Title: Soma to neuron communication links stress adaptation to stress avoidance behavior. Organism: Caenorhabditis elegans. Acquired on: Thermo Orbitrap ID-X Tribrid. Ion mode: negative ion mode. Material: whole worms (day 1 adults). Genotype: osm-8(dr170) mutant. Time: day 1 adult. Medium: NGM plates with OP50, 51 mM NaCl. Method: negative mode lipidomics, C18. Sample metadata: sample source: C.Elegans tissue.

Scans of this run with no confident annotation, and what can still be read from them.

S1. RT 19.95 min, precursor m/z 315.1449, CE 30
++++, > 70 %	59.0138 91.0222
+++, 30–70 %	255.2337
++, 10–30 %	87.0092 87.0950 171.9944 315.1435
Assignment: Composition C15H23O7-; not identified further. A better scan would help confirm this. The spectrum may be mixed.

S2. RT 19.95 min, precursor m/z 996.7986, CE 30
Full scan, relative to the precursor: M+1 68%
++++, > 70 %	281.2488 [C18H33O2-]
+++, 30–70 %	269.2486 [C17H33O2-]
++, 10–30 %	996.8018 [C58H111NO9P- (precursor)]
+, ≤ 10 %	267.2337 282.2520 406.2739
Assignment: Ion C58H111NO9P-, likely [M-H]- of C58H112NO9P; structure open. Likely class: Glycerophospholipids. Estimated probability 0.78.
Ranked candidates for C58H112NO9P [M-H]-: CCCCCCC=CCCCCCCCCCC(=O)OCC(COP(=O)(O)OCCNC(=O)CCCCCCCCCCCCCCCCC)OC(=O)CCCCCCCCCCCCCCCC 22% | CCCCCCCCC=CCCCCCCCC(=O)OC(COC(=O)CCCCCCCCCCCCCCCC)COP(=O)(O)OCCNC(=O)CCCCCCCCCCCCCCCCC 17% | something else 61%

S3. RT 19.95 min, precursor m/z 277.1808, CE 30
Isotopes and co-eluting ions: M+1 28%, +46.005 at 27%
++++, > 70 %	277.1822 [C17H25O3- (precursor)]
+++, 30–70 %	59.0138 [C2H3O2-]
++, 10–30 %	102.8599 113.9747 217.1073
Assignment: Ion formula probably C17H25O3-. Estimated probability 0.86.

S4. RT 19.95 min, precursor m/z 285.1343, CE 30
++++, > 70 %	59.0136 [C2H3O2-] 121.0292 [C7H5O2-]
++, 10–30 %	203.0325
Assignment: Ion formula probably C14H21O6-. Estimated probability 0.55. The spectrum may be mixed.

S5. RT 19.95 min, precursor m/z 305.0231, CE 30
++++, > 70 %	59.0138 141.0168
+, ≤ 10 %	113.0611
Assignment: Reads as salt cluster ion (C8H12O8Na3-). Estimated probability 0.97. The spectrum may be mixed.

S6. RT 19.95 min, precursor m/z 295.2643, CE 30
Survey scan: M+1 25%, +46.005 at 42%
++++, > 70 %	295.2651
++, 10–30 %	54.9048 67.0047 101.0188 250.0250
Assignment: Ion formula probably C19H35O2-. Another ion of the same compound would help confirm this.

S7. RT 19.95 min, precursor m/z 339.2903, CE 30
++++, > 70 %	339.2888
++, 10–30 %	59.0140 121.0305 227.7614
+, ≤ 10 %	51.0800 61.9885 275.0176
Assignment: Ion formula probably C21H39O3-. A better scan would help confirm this. The spectrum may be mixed.

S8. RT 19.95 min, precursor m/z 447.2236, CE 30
++++, > 70 %	59.0139 [C2H3O2-]
+++, 30–70 %	64.9332 87.0097 [C3H3O3-] 283.2650 306.3662
++, 10–30 %	145.0855 437.2752
Assignment: Ion formula probably C21H35O10-. A better scan would help confirm this. Estimated probability 0.88. The spectrum may be mixed.

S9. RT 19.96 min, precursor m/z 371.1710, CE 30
++++, > 70 %	59.0139 [C2H3O2-]
++, 10–30 %	87.0091 [C3H3O3-] 92.8992 185.8115 298.1725
Assignment: Ion formula probably C18H27O8-. Estimated probability 0.85. The spectrum may be mixed.

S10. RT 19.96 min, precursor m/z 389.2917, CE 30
++++, > 70 %	59.0139 [C2H3O2-]
Assignment: Composition C21H41O6-; not identified further. A better scan would help confirm this. Estimated probability 0.93. The spectrum may be mixed.

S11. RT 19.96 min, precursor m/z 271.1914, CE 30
++++, > 70 %	271.1926 [C15H27O4- (precursor)]
+++, 30–70 %	57.0349 [C3H5O-] 59.0140 [C2H3O2-] 97.0667 [C6H9O-] 211.9209
Assignment: Composition C15H27O4-; not identified further. A better scan would help confirm this. Estimated probability 0.96. The spectrum may be mixed.

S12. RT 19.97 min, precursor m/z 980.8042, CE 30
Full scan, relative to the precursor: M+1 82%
++++, > 70 %	267.2328 [C17H31O2-] 980.8055 [C58H111NO8P- (precursor)]
+++, 30–70 %	295.2646 [C19H35O2-]
++, 10–30 %	268.2361 279.2328 [C18H31O2-] 281.2495 [C18H33O2-] 403.2648 [C28H35O2-] 730.5828
+, ≤ 10 %	280.2343
Assignment: Ion formula probably C58H111NO8P-.

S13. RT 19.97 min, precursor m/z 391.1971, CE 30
++++, > 70 %	59.0138 [C2H3O2-]
+, ≤ 10 %	66.0440 91.9998 253.9687
Assignment: Ion formula probably C18H31O9-. Estimated probability 0.64. The spectrum may be mixed.

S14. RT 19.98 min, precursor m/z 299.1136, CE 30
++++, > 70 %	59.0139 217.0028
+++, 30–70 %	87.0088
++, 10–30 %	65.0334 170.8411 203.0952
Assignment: Ion formula probably C14H19O7-. A better scan would help confirm this. The spectrum may be mixed.

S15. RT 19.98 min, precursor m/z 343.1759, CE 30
++++, > 70 %	59.0140 [C2H3O2-] 283.2644
+++, 30–70 %	112.9859 171.1022 [C9H15O3-]
++, 10–30 %	113.0249 [C5H5O3-]
Assignment: Ion formula probably C17H27O7-. Estimated probability 0.90. The spectrum may be mixed.

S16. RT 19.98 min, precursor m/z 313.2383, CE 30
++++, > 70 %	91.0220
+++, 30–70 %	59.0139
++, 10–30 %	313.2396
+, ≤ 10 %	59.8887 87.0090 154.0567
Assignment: Ion formula probably C18H33O4-. A better scan would help confirm this. Some main peaks are unassigned, so the spectrum may be mixed. The spectrum may be mixed.

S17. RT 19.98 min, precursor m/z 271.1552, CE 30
++++, > 70 %	59.0139 [C2H3O2-] 79.9107
Assignment: Ion formula probably C14H23O5-. Another ion of the same compound would help confirm this. Estimated probability 0.90. The spectrum may be mixed.

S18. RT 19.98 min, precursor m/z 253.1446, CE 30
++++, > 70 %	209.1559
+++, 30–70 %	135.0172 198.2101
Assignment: Composition C14H21O4-; not identified further. A better scan would help confirm this. The spectrum may be mixed.

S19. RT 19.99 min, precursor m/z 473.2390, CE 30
++++, > 70 %	59.0139 [C2H3O2-]
++, 10–30 %	61.9884
Assignment: Ion formula probably C23H37O10-. Another ion of the same compound would help confirm this. Estimated probability 0.58. The spectrum may be mixed.

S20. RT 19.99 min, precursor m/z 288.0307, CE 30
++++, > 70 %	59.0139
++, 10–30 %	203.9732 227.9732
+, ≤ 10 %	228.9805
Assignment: Formula candidates: C7H15NO7PS-, score 0.10. The spectrum may be mixed.

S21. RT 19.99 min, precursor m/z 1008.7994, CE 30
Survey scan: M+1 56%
++++, > 70 %	267.2330 [C17H31O2-] 281.2487 [C18H33O2-]
+++, 30–70 %	295.2643 [C19H35O2-]
++, 10–30 %	279.2335 [C18H31O2-]
+, ≤ 10 %	268.2361 282.2530 283.2643 [C18H35O2-] 726.5869 758.5718 [C42H81NO8P-]
Assignment: Ion formula probably C59H111NO9P-. Estimated probability 0.53.
Ranked candidates for C59H112NO9P [M-H]-: CCCCCCCC=CCCCCCCCC(=O)OCC(COP(=O)(O)OCCNC(=O)CCCCCCCC=CCCCCCCCC)OC(=O)CCCCCCCCCCCCCCCCCC (in silico) 10% | CCCCCCC=CCCCCCCCCCC(=O)NCCOP(=O)(O)OCC(COC(=O)CCCCCCCCCCCCCCCCC)OC(=O)CCCCCCCC=CCCCCCCCC 4% | something else 86%

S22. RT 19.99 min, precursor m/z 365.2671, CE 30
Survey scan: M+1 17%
++++, > 70 %	283.2642 [C18H35O2- (C2H3NaO2 lost)]
++, 10–30 %	59.0140 [C2H3O2-] 283.3016 365.2686 [C20H38NaO4- (precursor)]
+, ≤ 10 %	71.9672
Assignment: Ion formula probably C20H38NaO4-. Another ion of the same compound would help confirm this. Estimated probability 0.87.

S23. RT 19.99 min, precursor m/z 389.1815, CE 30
++++, > 70 %	59.0138 [C2H3O2-]
Assignment: Ion formula probably C18H29O9-. Estimated probability 0.67. The spectrum may be mixed.

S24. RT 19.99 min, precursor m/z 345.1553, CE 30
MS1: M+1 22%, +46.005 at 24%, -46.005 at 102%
++++, > 70 %	59.0139 [C2H3O2-]
++, 10–30 %	108.8627 148.8546 169.0081 297.9901
Assignment: Ion formula probably C16H25O8-. Estimated probability 0.64.

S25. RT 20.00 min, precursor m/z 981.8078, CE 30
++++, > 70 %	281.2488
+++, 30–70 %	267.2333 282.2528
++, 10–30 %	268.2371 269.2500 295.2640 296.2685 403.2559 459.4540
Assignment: Ion C58H111NO8P-, likely [M-H]- of C58H112NO8P; structure open. Likely class: Glycerophospholipids. What was isolated is the M+1 isotope of that ion. Estimated probability 0.74.
